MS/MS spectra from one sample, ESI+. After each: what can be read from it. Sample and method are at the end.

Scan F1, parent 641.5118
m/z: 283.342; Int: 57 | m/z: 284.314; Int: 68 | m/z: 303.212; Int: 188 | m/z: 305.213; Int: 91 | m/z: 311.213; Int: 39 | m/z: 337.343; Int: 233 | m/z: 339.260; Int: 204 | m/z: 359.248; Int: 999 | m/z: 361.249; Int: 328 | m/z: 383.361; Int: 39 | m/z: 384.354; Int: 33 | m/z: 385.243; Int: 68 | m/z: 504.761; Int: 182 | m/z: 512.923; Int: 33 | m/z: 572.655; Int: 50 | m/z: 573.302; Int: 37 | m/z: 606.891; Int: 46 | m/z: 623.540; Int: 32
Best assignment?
Tentative composition C39H70NaO5+. This ion alone may not settle the call. Much of the strong signal is not assigned to this ion. Eluted at 983 s.

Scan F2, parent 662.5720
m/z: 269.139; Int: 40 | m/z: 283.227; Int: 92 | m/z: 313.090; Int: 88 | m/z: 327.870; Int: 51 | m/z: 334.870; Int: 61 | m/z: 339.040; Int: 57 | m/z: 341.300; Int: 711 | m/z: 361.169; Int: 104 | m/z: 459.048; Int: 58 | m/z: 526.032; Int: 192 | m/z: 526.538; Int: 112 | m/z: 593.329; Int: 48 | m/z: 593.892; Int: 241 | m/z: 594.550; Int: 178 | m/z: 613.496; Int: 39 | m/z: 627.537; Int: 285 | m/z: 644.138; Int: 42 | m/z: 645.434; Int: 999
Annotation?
Tentative composition C41H76NO5+. Much of the strong signal is not assigned to this ion. Eluted at 1043 s.

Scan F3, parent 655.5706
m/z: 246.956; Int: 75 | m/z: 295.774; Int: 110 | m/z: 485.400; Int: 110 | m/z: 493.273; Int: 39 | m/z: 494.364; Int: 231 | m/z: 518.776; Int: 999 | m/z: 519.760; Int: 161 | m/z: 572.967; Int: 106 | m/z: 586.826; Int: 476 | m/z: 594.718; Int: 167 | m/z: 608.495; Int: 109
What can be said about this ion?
Likely inorganic or metal-containing ion. (p = 0.65). Eluted at 1019 s.

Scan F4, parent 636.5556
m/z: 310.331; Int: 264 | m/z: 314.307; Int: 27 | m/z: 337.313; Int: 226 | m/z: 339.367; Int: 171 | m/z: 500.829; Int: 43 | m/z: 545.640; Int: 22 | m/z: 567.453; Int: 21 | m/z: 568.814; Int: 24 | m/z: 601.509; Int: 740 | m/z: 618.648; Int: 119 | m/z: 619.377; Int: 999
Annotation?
Tentative composition C39H74NO5+. Much of the strong signal is not assigned to this ion. Eluted at 978 s.

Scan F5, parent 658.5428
m/z: 273.314; Int: 24 | m/z: 285.138; Int: 27 | m/z: 311.283; Int: 56 | m/z: 313.269; Int: 72 | m/z: 337.303; Int: 274 | m/z: 359.410; Int: 45 | m/z: 457.324; Int: 30 | m/z: 459.223; Int: 34 | m/z: 489.235; Int: 28 | m/z: 522.045; Int: 43 | m/z: 531.435; Int: 63 C32H60NaO4+ loss of C7H13NO | m/z: 557.220; Int: 24 | m/z: 589.682; Int: 91 | m/z: 590.645; Int: 84 | m/z: 623.477; Int: 141 | m/z: 641.508; Int: 999 C39H70NaO5+ loss of NH3
Annotation?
Tentative composition C39H73NNaO5+. This ion alone may not settle the call. (p = 0.67). Eluted at 894 s.

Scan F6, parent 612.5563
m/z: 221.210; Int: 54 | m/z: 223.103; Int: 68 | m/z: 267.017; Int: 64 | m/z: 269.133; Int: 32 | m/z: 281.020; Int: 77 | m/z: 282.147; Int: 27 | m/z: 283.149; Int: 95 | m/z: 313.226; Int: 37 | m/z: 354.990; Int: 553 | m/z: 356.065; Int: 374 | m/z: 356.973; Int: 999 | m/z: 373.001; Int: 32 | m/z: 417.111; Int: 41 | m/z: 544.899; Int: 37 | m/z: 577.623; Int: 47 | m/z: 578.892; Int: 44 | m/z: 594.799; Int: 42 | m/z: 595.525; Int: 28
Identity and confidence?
Tentative composition C37H74NO5+. This scan alone may not settle the call. Much of the strong signal is not assigned to this ion. Eluted at 1044 s.

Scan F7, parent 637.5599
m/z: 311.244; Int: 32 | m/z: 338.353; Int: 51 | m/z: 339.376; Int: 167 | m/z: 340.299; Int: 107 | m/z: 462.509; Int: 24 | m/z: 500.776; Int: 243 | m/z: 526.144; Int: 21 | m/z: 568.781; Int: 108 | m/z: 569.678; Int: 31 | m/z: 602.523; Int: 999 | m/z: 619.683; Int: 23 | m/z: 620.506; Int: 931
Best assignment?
Likely inorganic or metal-containing ion. (p = 0.65). Eluted at 985 s.

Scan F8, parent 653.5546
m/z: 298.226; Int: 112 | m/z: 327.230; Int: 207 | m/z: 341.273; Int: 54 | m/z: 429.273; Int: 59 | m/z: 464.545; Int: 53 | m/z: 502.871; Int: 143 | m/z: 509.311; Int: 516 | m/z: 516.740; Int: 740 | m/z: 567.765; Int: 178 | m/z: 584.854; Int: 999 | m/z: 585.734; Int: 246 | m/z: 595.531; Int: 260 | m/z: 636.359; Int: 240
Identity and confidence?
Likely inorganic or metal-containing ion. (p = 0.65). Eluted at 950 s.

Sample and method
Source: Mus musculus
MS platform: LTQ-FT Thermo Scientific
Sample metadata: treatment: fed normal chow diet; method: TG positive mode LC-MS, LTQ ion trap; material: hepatocyte lipid droplets; genotype: wild type
Dataset: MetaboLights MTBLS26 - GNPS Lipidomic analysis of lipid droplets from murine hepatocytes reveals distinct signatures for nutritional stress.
